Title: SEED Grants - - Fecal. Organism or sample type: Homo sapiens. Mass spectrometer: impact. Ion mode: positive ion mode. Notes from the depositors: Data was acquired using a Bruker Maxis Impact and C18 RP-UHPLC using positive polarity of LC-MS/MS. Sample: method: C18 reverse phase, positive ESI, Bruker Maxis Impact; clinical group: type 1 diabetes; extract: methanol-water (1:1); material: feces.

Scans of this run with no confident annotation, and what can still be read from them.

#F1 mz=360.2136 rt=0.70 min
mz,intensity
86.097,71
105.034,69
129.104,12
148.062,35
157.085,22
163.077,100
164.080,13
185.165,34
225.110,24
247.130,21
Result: Small ions: 86.097 C5H12N+. Often a marker: 86.097 (leucine or isoleucine immonium); isomers are possible. Candidate ion formulas, none certain: C16H30N3O6+, score 0.11.

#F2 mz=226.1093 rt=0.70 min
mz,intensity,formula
101.061,11,C5H9O2+
105.035,55,C7H5O+
126.056,100,C6H8NO2+
149.061,44,C9H9O2+
149.100,9,
164.109,13,C10H14NO+
174.986,12,
184.970,12,
207.114,16,
226.111,27,C11H16NO4+ precursor
Result: Tentative composition C11H16NO4+. A better scan would help confirm this.

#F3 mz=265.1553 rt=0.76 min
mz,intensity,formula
123.092,11,C7H11N2+
145.078,12,C9H9N2+
163.087,27,C9H11N2O+
165.103,90,C9H13N2O+
166.104,10,
189.045,10,
218.107,13,
247.109,12,
263.138,16,
265.156,100,C14H21N2O3+ precursor
Result: C14H21N2O3+; most likely C14H20N2O3 as [M+H]+. No structure assigned. A better scan would help confirm this.

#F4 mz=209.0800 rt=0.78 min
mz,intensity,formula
95.050,13,C6H7O+
105.035,100,C7H5O+
109.074,9,
122.097,10,
138.094,9,
144.046,12,
149.061,40,C9H9O2+
162.057,18,
167.072,23,C9H11O3+
174.988,14,
Result: Tentative composition C11H13O4+.

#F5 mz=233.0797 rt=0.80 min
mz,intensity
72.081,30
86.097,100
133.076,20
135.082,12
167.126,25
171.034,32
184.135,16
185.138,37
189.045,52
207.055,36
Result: Small ions: 86.097 C5H12N+, 72.081 C4H10N+. Often a marker: 86.097 (leucine or isoleucine immonium); isomers are possible.

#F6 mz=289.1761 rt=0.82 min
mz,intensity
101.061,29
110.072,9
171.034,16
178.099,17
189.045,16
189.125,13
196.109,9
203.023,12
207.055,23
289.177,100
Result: Unassigned.

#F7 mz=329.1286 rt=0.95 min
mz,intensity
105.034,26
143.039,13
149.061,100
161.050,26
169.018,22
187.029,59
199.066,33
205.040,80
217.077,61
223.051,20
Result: Likely metal adduct ion.

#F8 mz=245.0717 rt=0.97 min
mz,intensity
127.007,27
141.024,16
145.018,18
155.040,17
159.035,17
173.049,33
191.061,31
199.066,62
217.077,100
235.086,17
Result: Likely metal adduct ion. A better scan would help confirm this.

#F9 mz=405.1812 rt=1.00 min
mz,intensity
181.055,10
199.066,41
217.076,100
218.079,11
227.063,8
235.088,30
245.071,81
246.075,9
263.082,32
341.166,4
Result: Candidate ion formulas, none certain: C16H29N4O6S+, score 0.10.

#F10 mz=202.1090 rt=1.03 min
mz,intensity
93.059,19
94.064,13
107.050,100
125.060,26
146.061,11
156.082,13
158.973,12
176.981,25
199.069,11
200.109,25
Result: Candidate ion formulas, none certain: C9H16NO4+, score 0.20.

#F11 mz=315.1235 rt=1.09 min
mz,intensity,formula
97.066,4,
105.034,42,C7H5O+ benzoyl
110.071,8,
141.091,4,C8H13O2+
149.061,100,C9H9O2+
150.063,14,
156.081,5,
157.086,14,C8H13O3+
173.014,5,
217.077,5,
Result: [M+H]+ of C18H18O5, probably Diethylene glycol dibenzoate, O=C(OCCOCCOC(=O)c1ccccc1)c1ccccc1. A better scan would help confirm this.
Candidates for C18H18O5 [M+H]+, with the chance of each: Diethylene glycol dibenzoate, O=C(OCCOCCOC(=O)c1ccccc1)c1ccccc1, p=0.72 | none of these, p=0.28

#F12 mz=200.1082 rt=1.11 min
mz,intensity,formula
93.058,12,
94.066,7,C6H8N+
105.044,6,
107.050,100,C7H7O+
156.975,8,
158.971,9,
167.051,7,
174.985,18,
176.982,26,
200.108,23,C13H14NO+ precursor
Result: C13H14NO+; most likely C13H13NO as [M+H]+. No structure assigned.
Candidates for C13H13NO [M+H]+, with the chance of each: 4-(2-pyridin-2-ylethyl)phenol, Oc1ccc(CCc2ccccn2)cc1, p=0.15 | none of these, p=0.85

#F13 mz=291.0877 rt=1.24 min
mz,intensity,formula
123.045,54,C7H7O2+
139.040,100,C7H7O3+
144.083,34,
147.046,37,C9H7O2+
161.059,13,C10H9O2+
163.041,11,C9H7O3+
179.069,11,
207.064,21,
219.055,13,
243.150,47,
Result: Tentatively epicatechin, Oc1cc(O)c2c(c1)OC(c1ccc(O)c(O)c1)C(O)C2 (C15H14O6, [M+H]+). Likely class: Flavonoids.
Candidates for C15H14O6 [M+H]+, with the chance of each: epicatechin, Oc1cc(O)c2c(c1)OC(c1ccc(O)c(O)c1)C(O)C2, p=0.56 | 3`,4,4`,5,7-Pentahydroxyflavan, Oc1cc(O)c2c(c1)OC(c1ccc(O)c(O)c1)CC2O, p=0.05 | none of these, p=0.39

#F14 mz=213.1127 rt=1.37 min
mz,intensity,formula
77.041,10,C6H5+
84.959,13,
91.055,10,C7H7+
95.051,17,C6H7O+
105.035,100,C7H5O+
105.071,18,C8H9+
107.085,9,C8H11+
123.082,10,C8H11O+
147.093,14,
149.060,34,C9H9O2+
Result: Tentative composition C11H17O4+.

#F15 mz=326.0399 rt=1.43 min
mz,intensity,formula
144.082,61,
233.038,100,
246.047,67,
260.023,25,C10H6N5O2S+
261.032,66,
264.002,28,C9H6N5OS2+
279.998,82,C9H6N5O2S2+
295.021,47,
308.030,61,C11H10N5O2S2+
326.039,51,C11H12N5O3S2+ precursor
Result: [M+H]+ of C11H11N5O3S2, probably Urothion, CSc1c(C(O)CO)sc2nc3nc(N)[nH]c(=O)c3nc12.
Candidates for C11H11N5O3S2 [M+H]+, with the chance of each: Urothion, CSc1c(C(O)CO)sc2nc3nc(N)[nH]c(=O)c3nc12, p=0.76 | none of these, p=0.24

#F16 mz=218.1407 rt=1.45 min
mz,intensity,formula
97.067,18,C6H9O+
99.045,80,C5H7O2+
119.086,18,C9H11+
123.082,22,C8H11O+
127.076,25,C7H11O2+
141.092,32,C8H13O2+
143.076,17,
144.082,100,
155.108,24,C9H15O2+
183.103,52,C10H15O3+
Result: C10H20NO4+; most likely C10H16O4 as [M+NH4]+. No structure assigned.
Candidates for C10H16O4 [M+NH4]+, with the chance of each: 6,9-dioxo-decanoic acid, CC(=O)CCC(=O)CCCCC(=O)O, p=0.32 | 4-acetyl-4-hydroxyoctane-2,7-dione, CC(=O)CCC(O)(CC(C)=O)C(C)=O, p=0.03 | none of these, p=0.65

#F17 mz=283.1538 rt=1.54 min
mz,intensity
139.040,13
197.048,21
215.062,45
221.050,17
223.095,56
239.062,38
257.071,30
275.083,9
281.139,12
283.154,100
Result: Tentative composition C13H24NaO5+.

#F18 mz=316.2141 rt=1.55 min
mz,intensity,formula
99.046,7,C5H7O2+
105.034,33,C7H5O+
115.041,12,C5H7O3+
149.062,100,C9H9O2+
150.066,10,
159.066,43,C7H11O4+
176.094,14,C7H14NO4+
216.124,73,C10H18NO4+
217.127,8,
316.215,20,C16H30NO5+ precursor
Result: Tentatively COC(=O)CCC(=O)OCCN1C(C)(C)CC(O)CC1(C)C or a related isomer (C16H29NO5, [M+H]+).
Candidates for C16H29NO5 [M+H]+, with the chance of each: COC(=O)CCC(=O)OCCN1C(C)(C)CC(O)CC1(C)C, p=0.41 | C=C(CC(=O)OC)OOCCN1C(C)(C)CC(O)CC1(C)C, p=0.07 | COC(=O)CCC(=O)OCCN1C(C)(C)CCC(O)C1(C)C, p=0.05 | none of these, p=0.47

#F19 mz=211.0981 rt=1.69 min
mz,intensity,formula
84.959,10,
95.049,6,C6H7O+
105.034,100,C7H5O+
123.044,7,C7H7O2+
147.094,6,
149.062,39,C9H9O2+
163.059,16,
165.140,8,
167.069,8,
193.135,13,
Result: C11H15O4+; most likely C11H14O4 as [M+H]+. No structure assigned.
Candidates for C11H14O4 [M+H]+, with the chance of each: 2-(2-Hydroxyethoxy)ethyl benzoate, O=C(OCCOCCO)c1ccccc1, p=0.14 | 2,3-dihydroxybutyl benzoate, CC(O)C(O)COC(=O)c1ccccc1, p=0.04 | (2-hydroxy-3-methoxypropyl) benzoate, COCC(O)COC(=O)c1ccccc1, p=0.04 | none of these, p=0.78

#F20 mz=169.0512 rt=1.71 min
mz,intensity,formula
68.998,12,C3HO2+
84.960,35,
96.021,4,
102.971,8,
105.070,4,
111.009,100,C5H3O3+
124.015,10,
126.032,37,
141.055,35,C7H9O3+
167.071,6,
Result: Tentatively 2,6-Dimethoxyquinone, COC1=CC(=O)C=C(OC)C1=O (C8H8O4, [M+H]+). Likely class: Organooxygen compounds.
Candidates for C8H8O4 [M+H]+, with the chance of each: 2,6-Dimethoxyquinone, COC1=CC(=O)C=C(OC)C1=O, p=0.59 | 2,5-Dimethoxy-1,4-benzoquinone, COC1=CC(=O)C(OC)=CC1=O, p=0.14 | 4,5-dimethoxycyclohexa-3,5-diene-1,2-dione, COC1=CC(=O)C(=O)C=C1OC, p=0.05 | 3,5-dimethoxycyclohexa-3,5-diene-1,2-dione, COC1=CC(=O)C(=O)C(OC)=C1, p=0.04 | none of these, p=0.18

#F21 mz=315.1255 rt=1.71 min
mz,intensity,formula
105.034,35,C7H5O+
139.040,6,C7H7O3+
149.061,100,C9H9O2+
150.062,9,
173.131,5,
208.099,10,
217.038,6,
218.084,5,
235.049,4,
260.093,5,
Result: Tentatively Diethylene glycol dibenzoate, O=C(OCCOCCOC(=O)c1ccccc1)c1ccccc1 (C18H18O5, [M+H]+). A better scan would help confirm this.
Candidates for C18H18O5 [M+H]+, with the chance of each: Diethylene glycol dibenzoate, O=C(OCCOCCOC(=O)c1ccccc1)c1ccccc1, p=0.56 | none of these, p=0.44

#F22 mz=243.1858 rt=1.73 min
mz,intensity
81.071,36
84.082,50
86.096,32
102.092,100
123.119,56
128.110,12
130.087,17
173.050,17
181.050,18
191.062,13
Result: Small ions: 128.110 C7H14NO+, 123.119 C9H15+, 86.096 C5H12N+, 84.082 C5H10N+. Often a marker: 86.096 (leucine or isoleucine immonium), 84.082 (lysine or pipecolate immonium); isomers are possible.

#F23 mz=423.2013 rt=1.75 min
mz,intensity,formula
139.040,9,C7H7O3+
221.079,4,C10H14NaO4+
223.096,100,
224.099,14,
225.075,3,
225.110,14,C10H18NaO4+
Result: Tentative composition C20H32NaO8+. Likely class: Macrolides and analogues.

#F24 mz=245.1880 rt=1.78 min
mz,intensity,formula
84.082,40,C5H10N+
86.097,24,C5H12N+
102.092,100,C5H12NO+
123.118,25,C9H15+
130.086,16,C6H12NO2+
153.023,12,
173.050,14,
191.060,12,
217.038,24,
217.075,14,
Result: C12H25N2O3+; most likely C12H24N2O3 as [M+H]+. No structure assigned. Likely class: Carboxylic acids and derivatives. A better scan would help confirm this.
Candidates for C12H24N2O3 [M+H]+, with the chance of each: Leucylleucine, CC(C)CC(N)C(=O)NC(CC(C)C)C(=O)O, p=0.06 | H-Leu-Ile-OH, CCC(C)C(NC(=O)C(N)CC(C)C)C(=O)O, p=0.06 | H-Ile-Leu-OH, CCC(C)C(N)C(=O)NC(CC(C)C)C(=O)O, p=0.03 | none of these, p=0.85

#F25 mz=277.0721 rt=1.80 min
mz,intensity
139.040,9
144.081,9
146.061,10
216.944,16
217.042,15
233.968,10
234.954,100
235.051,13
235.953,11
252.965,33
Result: Likely inorganic or metal-containing ion. A better scan would help confirm this.

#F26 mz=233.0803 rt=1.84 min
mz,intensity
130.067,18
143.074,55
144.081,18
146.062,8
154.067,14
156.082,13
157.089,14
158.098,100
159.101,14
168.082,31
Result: Composition C11H14NaO4+; not identified further. This ion alone may not settle the call. Some main peaks are unassigned, so the spectrum may be mixed.

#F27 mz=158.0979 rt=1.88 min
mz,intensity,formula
91.055,13,C7H7+
97.011,14,
106.993,8,
115.055,10,C9H7+
117.057,11,
125.005,7,
142.067,29,C10H8N+
143.074,100,
144.077,9,
158.100,25,C11H12N+ precursor
Result: C11H12N+; most likely C11H11N as [M+H]+. No structure assigned.

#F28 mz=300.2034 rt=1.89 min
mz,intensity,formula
86.098,11,
89.061,24,C4H9O2+
133.087,19,C6H13O3+
137.061,100,C8H9O2+
217.039,16,
237.039,24,
241.040,16,
255.048,9,
259.051,21,
281.029,19,
Result: [M+NH4]+ of C12H26O7, probably Hexaethylene glycol, OCCOCCOCCOCCOCCOCCO. A better scan would help confirm this.
Candidates for C12H26O7 [M+NH4]+, with the chance of each: Hexaethylene glycol, OCCOCCOCCOCCOCCOCCO, p=0.76 | none of these, p=0.24

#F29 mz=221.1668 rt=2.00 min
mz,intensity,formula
131.074,74,
134.098,21,C9H12N+
146.098,100,C10H12N+
159.093,15,C10H11N2+
160.102,55,
161.108,19,C10H13N2+
163.124,19,C10H15N2+
171.106,17,
186.130,19,C13H16N+
203.157,20,C13H19N2+
Result: Tentative composition C13H21N2O+. A better scan would help confirm this.

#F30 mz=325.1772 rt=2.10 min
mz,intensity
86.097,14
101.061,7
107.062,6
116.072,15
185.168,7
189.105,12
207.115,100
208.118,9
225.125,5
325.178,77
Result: Small ions: 116.072 C5H10NO2+, 86.097 C5H12N+. Candidate ion formulas, none certain: C16H25N2O5+, score 0.17.

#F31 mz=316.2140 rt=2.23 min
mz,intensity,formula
84.082,13,C5H10N+
102.092,80,C5H12NO+
105.034,40,C7H5O+
115.040,9,C5H7O3+
123.118,37,C9H15+
128.108,13,C7H14NO+
149.061,100,C9H9O2+
150.066,11,
158.120,20,C8H16NO2+
316.214,21,C16H30NO5+ precursor
Result: C16H30NO5+; most likely C16H29NO5 as [M+H]+. No structure assigned. Likely class: Fatty Acyls.
Candidates for C16H29NO5 [M+H]+, with the chance of each: COC(=O)CCC(=O)OCCN1C(C)(C)CC(O)CC1(C)C, p=0.21 | COC(=O)CCC(=O)OC1CC(C)(C)N(CCO)C(C)(C)C1 (in silico), p=0.06 | none of these, p=0.73

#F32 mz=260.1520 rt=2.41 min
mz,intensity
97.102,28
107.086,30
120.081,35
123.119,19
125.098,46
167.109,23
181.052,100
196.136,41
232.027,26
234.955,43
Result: Neutral losses: CH2O2 + H2O to 196.136. Small ions: 123.119 C9H15+, 97.102 C7H13+.

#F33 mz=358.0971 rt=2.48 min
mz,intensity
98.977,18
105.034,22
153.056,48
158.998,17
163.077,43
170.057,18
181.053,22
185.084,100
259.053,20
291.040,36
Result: Candidate ion formulas, none certain: C12H24NO7S2+, score 0.79; C15H20NO7S+, score 0.19. If right, neutral C12H23NO7S2, [M+H]+. Under C12H24NO7S2+: main product ions: 291.040 C11H15O5S2+, 185.084 C9H13O4+, 163.077 C10H11O2+, 158.998 C2H7O6S+, 153.056 C8H9O3+, 105.034 C7H5O+, 98.977 H3O4S+.

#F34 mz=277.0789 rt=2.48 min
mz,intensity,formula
98.977,56,
110.976,27,
125.059,38,
128.988,36,
153.057,82,
154.064,51,C6H8N3O2+
169.051,44,C9H5N4+
185.084,100,C10H9N4+
234.955,78,
252.965,41,
Result: Tentative composition C12H13N4O2S+. A better scan would help confirm this.
